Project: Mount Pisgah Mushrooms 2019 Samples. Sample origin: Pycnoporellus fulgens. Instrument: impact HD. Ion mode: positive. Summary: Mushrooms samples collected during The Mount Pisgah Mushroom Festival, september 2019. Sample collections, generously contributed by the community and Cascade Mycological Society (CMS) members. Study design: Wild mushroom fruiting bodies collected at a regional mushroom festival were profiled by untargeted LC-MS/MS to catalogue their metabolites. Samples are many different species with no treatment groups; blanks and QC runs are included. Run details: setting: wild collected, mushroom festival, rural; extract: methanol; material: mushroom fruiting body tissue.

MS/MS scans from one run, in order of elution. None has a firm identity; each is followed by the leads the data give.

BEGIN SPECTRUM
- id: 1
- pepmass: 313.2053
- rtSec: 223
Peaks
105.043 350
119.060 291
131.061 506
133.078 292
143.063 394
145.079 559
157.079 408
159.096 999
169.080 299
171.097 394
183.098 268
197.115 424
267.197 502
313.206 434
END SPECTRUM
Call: Formula: undetermined. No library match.

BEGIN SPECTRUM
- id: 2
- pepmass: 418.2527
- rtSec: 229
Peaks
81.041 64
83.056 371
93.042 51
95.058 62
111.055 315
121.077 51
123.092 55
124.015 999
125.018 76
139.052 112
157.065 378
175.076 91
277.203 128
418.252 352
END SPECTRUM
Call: Low-mass fragments fit 123.092 C7H11N2+, 111.055 C5H7N2O+. Formula: undetermined. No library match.

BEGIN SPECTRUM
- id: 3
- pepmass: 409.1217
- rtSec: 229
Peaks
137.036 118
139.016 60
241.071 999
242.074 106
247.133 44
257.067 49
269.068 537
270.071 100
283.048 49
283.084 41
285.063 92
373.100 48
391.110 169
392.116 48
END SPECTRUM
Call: Losses from the precursor: H2O to 391.110. Formula candidates: C16H22N2NaO9+ (score 0.46, explains 90%); C19H19F2N2O6+ (score 0.37, explains 91%). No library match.

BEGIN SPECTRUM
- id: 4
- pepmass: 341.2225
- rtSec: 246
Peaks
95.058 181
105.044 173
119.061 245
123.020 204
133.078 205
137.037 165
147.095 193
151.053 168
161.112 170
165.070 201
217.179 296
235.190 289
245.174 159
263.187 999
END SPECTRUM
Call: Ion C21H29N2O2+, likely [M+H]+ of C21H28N2O2; structure open.

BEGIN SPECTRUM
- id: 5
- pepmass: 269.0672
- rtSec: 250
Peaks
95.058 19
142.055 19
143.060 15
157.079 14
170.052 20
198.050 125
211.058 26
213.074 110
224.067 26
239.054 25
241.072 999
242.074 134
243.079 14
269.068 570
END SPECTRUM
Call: Losses from the precursor: CO to 241.072. Formula candidates: C10H13ClF3N2O+ (score 0.64, explains 52%). If right, neutral C10H12ClF3N2O, [M+H]+. If C10H13ClF3N2O+: assigned ions: 241.072 C9H13ClF3N2+, 198.050 C7H11ClF2NO+. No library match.

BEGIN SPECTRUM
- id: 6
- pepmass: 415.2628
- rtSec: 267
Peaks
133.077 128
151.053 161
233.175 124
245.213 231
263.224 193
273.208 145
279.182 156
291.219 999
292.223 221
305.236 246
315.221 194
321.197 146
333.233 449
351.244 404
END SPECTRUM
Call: Formula candidates: C21H39N2O4S+ (score 0.12, explains 89%). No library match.

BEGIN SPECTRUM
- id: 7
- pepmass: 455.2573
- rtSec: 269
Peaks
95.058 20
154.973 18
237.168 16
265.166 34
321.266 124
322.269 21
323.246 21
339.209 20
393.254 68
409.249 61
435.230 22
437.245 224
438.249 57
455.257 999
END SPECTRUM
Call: Losses from the precursor: H2O to 437.245, CH2O2 to 409.249. Formula: undetermined. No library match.

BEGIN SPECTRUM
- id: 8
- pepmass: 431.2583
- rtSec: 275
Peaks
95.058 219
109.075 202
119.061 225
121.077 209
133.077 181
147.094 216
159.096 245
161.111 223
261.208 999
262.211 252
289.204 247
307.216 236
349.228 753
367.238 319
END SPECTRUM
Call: Low-mass fragments fit 119.061 C7H7N2+. Formula candidates: C21H39N2O5S+ (score 0.08, explains 70%). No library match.

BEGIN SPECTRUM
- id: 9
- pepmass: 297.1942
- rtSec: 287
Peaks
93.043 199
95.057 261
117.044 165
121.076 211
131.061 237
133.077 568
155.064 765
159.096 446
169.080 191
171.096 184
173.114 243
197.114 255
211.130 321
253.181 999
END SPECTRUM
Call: Low-mass fragments fit 131.061 C8H7N2+, 121.076 C7H9N2+, 117.044 C7H5N2+. Formula: undetermined. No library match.

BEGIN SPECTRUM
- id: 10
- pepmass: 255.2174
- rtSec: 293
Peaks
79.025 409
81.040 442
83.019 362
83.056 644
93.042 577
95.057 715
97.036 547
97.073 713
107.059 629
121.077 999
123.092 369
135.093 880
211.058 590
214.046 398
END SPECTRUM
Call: Low-mass fragments fit 123.092 C7H11N2+. Formula: undetermined. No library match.

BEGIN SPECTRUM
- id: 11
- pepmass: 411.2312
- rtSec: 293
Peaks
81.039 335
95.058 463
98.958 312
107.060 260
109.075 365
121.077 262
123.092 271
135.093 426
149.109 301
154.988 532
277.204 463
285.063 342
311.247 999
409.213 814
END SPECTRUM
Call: Low-mass fragments fit 123.092 C7H11N2+, 107.060 C6H7N2+. Formula: undetermined. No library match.

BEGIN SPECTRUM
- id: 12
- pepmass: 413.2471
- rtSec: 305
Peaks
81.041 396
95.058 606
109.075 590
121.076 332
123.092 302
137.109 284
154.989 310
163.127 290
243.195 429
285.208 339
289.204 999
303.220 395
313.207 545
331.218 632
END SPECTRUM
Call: Low-mass fragments fit 123.092 C7H11N2+, 121.076 C7H9N2+. Formula: undetermined. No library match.

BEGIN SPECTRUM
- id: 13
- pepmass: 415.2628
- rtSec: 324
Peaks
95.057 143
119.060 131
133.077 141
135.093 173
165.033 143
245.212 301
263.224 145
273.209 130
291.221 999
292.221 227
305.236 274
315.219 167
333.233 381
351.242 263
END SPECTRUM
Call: Low-mass fragments fit 119.060 C7H7N2+. Formula candidates: C21H39N2O4S+ (score 0.14, explains 84%). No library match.

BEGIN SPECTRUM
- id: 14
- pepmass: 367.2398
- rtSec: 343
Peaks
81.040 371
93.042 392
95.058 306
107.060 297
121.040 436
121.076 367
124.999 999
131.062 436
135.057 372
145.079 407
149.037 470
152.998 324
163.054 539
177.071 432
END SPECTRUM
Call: Low-mass fragments fit 121.076 C7H9N2+, 107.060 C6H7N2+. Formula: undetermined. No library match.

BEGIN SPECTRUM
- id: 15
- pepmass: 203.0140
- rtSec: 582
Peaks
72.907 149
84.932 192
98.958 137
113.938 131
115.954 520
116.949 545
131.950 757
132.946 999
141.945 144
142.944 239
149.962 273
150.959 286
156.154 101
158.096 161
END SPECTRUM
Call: Reads as inorganic or metal-containing ion. (p = 0.65)
